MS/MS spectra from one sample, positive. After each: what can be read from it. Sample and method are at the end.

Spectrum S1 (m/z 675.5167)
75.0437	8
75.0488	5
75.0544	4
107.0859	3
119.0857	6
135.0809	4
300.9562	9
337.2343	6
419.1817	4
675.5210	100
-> By mass alone: 135.0809 C9H11O+, 119.0857 C9H11+, 107.0859 C8H11+, 75.0437 C3H7O2+. The spectrum may be mixed. Elutes at 519 s. Energy setting: 40.

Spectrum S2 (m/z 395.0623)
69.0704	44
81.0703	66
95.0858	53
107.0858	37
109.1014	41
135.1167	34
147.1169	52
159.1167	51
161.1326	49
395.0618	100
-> By mass alone: 161.1326 C12H17+, 159.1167 C12H15+, 147.1169 C11H15+, 135.1167 C10H15+, 109.1014 C8H13+, 107.0858 C8H11+, 95.0858 C7H11+, 81.0703 C6H9+, 69.0704 C5H9+. Candidate ion formulas, none certain: C22H20BrO2+ (96% of fragment height); C18H19O6S2+ (96% of fragment height). The spectrum may be mixed. Elutes at 519 s. Energy setting: 40.

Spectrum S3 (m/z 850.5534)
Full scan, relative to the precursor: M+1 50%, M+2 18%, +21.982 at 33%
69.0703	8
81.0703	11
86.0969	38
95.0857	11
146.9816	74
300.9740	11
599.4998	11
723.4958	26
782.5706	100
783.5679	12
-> By mass alone: 95.0857 C7H11+, 86.0969 C5H12N+, 81.0703 C6H9+, 69.0703 C5H9+. Elutes at 520 s. Energy setting: 40.

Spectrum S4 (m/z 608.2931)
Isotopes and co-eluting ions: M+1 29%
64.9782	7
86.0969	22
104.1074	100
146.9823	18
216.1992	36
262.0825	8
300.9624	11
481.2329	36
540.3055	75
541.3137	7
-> By mass alone: 104.1074 C5H14NO+, 86.0969 C5H12N+. Elutes at 520 s. Energy setting: 40.

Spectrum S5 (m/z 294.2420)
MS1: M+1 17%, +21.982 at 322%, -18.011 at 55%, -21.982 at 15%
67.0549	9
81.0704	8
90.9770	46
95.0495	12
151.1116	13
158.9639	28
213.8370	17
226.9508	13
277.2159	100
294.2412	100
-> Neutral losses: NH3 to 277.2159. By mass alone: 95.0495 C6H7O+, 81.0704 C6H9+, 67.0549 C5H7+. Elutes at 520 s. Energy setting: 40.

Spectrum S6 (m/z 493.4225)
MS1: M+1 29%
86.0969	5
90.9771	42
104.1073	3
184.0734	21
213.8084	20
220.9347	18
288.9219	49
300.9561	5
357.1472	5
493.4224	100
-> By mass alone: 104.1073 C5H14NO+, 86.0969 C5H12N+. Elutes at 520 s. Energy setting: 40.

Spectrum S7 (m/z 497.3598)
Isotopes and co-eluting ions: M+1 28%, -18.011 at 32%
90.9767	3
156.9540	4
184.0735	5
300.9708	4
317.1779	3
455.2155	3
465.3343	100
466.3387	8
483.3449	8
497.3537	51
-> Neutral losses: CH4O to 465.3343. Candidate ion formulas, none certain: C25H54O7P+ (45% of fragment height). If right, neutral C25H53O7P, [M+H]+. Under C25H54O7P+: fragments: 483.3449 C24H52O7P+, 465.3343 C24H50O6P+. Elutes at 520 s. Energy setting: 40.

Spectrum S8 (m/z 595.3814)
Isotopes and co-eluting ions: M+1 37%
111.0420	2	C4H8NaO2+
127.0368	2	C4H8NaO3+
155.0677	2	C6H12NaO3+
171.0629	2	C6H12NaO4+
243.1212	2	C10H20NaO5+
300.9608	5
331.1723	2	C14H28NaO7+
459.1879	3
509.2702	4
595.3801	100	C31H56NaO9+ precursor
-> Likely formula C31H56O9 ([M+Na]+, ion C31H56NaO9+). Class: Benzene and substituted derivatives. Elutes at 520 s. Energy setting: 40.
Possible structures for C31H56O9 [M+Na]+ (probability): CCCCCCC(C)(C)c1ccc(OCCOCCOCCOCCOCCOCCOCCOCCO)cc1, p=10% | CCCCCCCCCc1ccc(OCCOCCOCCOCCOCCOCCOCCOCCO)cc1, p=7% | other, p=83%

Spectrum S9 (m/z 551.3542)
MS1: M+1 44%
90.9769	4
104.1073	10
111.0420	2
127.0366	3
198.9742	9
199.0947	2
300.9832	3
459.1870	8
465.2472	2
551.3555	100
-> By mass alone: 104.1073 C5H14NO+. Elutes at 520 s. Energy setting: 40.

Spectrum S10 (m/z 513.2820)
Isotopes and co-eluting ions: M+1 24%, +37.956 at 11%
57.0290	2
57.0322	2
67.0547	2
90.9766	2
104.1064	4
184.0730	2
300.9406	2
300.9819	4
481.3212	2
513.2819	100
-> By mass alone: 67.0547 C5H7+. Elutes at 521 s. Energy setting: 40.

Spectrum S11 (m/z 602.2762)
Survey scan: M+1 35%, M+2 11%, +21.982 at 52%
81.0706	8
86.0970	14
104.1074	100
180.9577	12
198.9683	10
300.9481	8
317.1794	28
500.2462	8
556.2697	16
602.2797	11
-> By mass alone: 104.1074 C5H14NO+, 86.0970 C5H12N+, 81.0706 C6H9+. Elutes at 521 s. Energy setting: 40.

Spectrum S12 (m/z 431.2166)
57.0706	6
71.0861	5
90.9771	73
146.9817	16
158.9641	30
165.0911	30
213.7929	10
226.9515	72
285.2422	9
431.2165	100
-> By mass alone: 71.0861 C5H11+, 57.0706 C4H9+. The spectrum may be mixed. Elutes at 521 s. Energy setting: 40.

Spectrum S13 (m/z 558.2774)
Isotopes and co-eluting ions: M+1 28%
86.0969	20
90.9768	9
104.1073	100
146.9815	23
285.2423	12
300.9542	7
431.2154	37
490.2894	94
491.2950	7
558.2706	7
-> By mass alone: 104.1073 C5H14NO+, 86.0969 C5H12N+. Elutes at 521 s. Energy setting: 40.

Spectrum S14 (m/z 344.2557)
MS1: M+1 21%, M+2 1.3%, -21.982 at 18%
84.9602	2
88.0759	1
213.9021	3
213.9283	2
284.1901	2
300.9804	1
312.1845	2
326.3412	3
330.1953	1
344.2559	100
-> The ion is C20H35NNaO2+. Another ion of the same compound would help confirm this. Elutes at 521 s. Energy setting: 40.

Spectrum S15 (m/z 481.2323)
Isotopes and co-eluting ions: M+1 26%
55.0550	2	C4H7+
67.0549	4	C5H7+
79.0548	3	C6H7+
81.0704	4	C6H9+
93.0703	4	C7H9+
95.0859	3	C7H11+
107.0859	2	C8H11+
146.9817	18	C2H5NaO4P+
335.2577	3
481.2319	100	C23H39NaO7P+ precursor
-> Ion formula probably C23H39NaO7P+. Elutes at 521 s. Energy setting: 40.
Possible structures for C23H39O7P [M+Na]+ (probability): CCC=CCC=CCC=CCCCCCCCC(=O)OCC(O)COP1(=O)OCCO1 (in silico), p=10% | other, p=90%

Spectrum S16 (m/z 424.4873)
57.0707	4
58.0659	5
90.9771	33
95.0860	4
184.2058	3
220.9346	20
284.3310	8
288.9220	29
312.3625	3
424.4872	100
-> Likely formula C29H62N ([M]+, ion C29H62N+). The spectrum may be mixed. Elutes at 521 s. Energy setting: 40.

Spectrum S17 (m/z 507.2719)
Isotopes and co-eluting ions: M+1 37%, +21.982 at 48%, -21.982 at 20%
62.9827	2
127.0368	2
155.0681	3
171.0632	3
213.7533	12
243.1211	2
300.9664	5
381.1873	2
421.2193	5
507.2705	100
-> The ion is C24H44O9P+. Another ion of the same compound would help confirm this. Elutes at 521 s. Energy setting: 40.

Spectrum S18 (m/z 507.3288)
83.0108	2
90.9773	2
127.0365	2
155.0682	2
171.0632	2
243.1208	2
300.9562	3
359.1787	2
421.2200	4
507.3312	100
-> No annotation. The spectrum may be mixed. Elutes at 521 s. Energy setting: 40.

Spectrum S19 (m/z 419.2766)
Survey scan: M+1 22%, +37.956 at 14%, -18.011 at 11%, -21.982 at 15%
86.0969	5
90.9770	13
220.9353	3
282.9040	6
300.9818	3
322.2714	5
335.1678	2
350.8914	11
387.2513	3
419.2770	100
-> Neutral losses: CH4O to 387.2513. By mass alone: 86.0969 C5H12N+. Elutes at 521 s. Energy setting: 40.

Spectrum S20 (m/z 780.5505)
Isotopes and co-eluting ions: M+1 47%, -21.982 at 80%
57.0706	13	C4H9+
67.0549	19	C5H7+
81.0705	19	C6H9+
86.0969	65	C5H12N+
95.0860	18	C7H11+
146.9817	100	C2H5NaO4P+
184.0732	13
597.4843	50
721.4763	57
780.5504	70	C42H80NNaO8P+ precursor
-> Likely formula C42H80NO8P ([M+Na]+, ion C42H80NNaO8P+). Elutes at 522 s. Energy setting: 40.

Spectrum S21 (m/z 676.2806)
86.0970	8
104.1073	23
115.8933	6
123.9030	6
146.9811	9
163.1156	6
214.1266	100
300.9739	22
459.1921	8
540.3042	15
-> By mass alone: 104.1073 C5H14NO+, 86.0970 C5H12N+. Candidate ion formulas, none certain: C29H51NNaO11S2+ (78% of fragment height). The spectrum may be mixed. Elutes at 522 s. Energy setting: 40.

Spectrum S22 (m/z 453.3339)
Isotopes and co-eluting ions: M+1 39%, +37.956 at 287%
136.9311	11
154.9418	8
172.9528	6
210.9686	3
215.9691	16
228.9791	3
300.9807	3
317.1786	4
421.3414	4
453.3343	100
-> No confident match or formula. Elutes at 522 s. Energy setting: 40.

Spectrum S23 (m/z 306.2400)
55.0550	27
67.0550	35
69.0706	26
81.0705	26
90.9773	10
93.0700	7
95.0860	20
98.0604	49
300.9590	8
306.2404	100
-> By mass alone: 98.0604 C5H8NO+, 95.0860 C7H11+, 93.0700 C7H9+, 81.0705 C6H9+, 69.0706 C5H9+, 67.0550 C5H7+, 55.0550 C4H7+. The spectrum may be mixed. Elutes at 522 s. Energy setting: 40.

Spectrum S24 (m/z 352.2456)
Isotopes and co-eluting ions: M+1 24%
56.9655	23
81.0191	97	CH5O4+
94.0268	31	C3H5NNaO+
165.1123	34	C7H17O4+
194.1154	99	C9H17NNaO2+
300.9580	38
320.1968	33
321.2086	46
338.2087	35
339.2204	100
-> Ion formula probably C18H35NNaO4+. Another ion of the same compound would help confirm this. Elutes at 522 s. Energy setting: 40.

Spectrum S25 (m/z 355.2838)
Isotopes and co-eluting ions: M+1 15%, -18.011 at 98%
67.0549	52	C5H7+
73.0474	100
81.0704	70	C6H9+
91.0581	88
95.0860	62	C7H11+
245.2264	61	C18H29+
263.2370	73	C18H31O+ (C3H8O3 lost)
285.0096	79
337.2747	41	C21H37O3+ (H2O lost)
355.2864	47	C21H39O4+ precursor
-> The ion is C21H39O4+. Elutes at 522 s. Energy setting: 40.

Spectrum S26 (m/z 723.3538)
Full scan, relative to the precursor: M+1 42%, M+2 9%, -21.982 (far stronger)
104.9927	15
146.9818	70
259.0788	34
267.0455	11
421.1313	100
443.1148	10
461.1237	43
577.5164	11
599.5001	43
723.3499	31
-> Unassigned. Elutes at 522 s. Energy setting: 40.

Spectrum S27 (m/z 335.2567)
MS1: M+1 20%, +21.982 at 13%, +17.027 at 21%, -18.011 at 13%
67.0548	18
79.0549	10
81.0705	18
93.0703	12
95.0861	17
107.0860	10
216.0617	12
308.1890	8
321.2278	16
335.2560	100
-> By mass alone: 107.0860 C8H11+, 95.0861 C7H11+, 93.0703 C7H9+, 81.0705 C6H9+, 79.0549 C6H7+, 67.0548 C5H7+. Elutes at 522 s. Energy setting: 40.

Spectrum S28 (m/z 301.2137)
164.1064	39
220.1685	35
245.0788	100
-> Ion formula probably C18H30NaO2+. Another ion of the same compound would help confirm this. The spectrum may be mixed. Elutes at 522 s. Energy setting: 40.

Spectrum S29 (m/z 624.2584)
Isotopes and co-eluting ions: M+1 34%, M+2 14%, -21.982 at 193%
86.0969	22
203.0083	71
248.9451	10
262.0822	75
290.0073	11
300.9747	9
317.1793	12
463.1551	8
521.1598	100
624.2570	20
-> By mass alone: 86.0969 C5H12N+. Elutes at 522 s. Energy setting: 40.

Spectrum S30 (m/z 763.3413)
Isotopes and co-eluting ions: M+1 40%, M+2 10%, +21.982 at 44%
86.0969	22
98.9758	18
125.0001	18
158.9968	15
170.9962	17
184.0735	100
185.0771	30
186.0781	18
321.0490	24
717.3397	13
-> Neutral losses: CH2O2 to 717.3397. By mass alone: 86.0969 C5H12N+. Elutes at 523 s. Energy setting: 40.

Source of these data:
Sample origin: Triticum aestivum
MS platform: Thermo Q Exactive HF-X Orbitrap
Method: positive polarity, C18
Extract: 80% methanol
Strain: Zhengmai 7698
Material: grain
Sample: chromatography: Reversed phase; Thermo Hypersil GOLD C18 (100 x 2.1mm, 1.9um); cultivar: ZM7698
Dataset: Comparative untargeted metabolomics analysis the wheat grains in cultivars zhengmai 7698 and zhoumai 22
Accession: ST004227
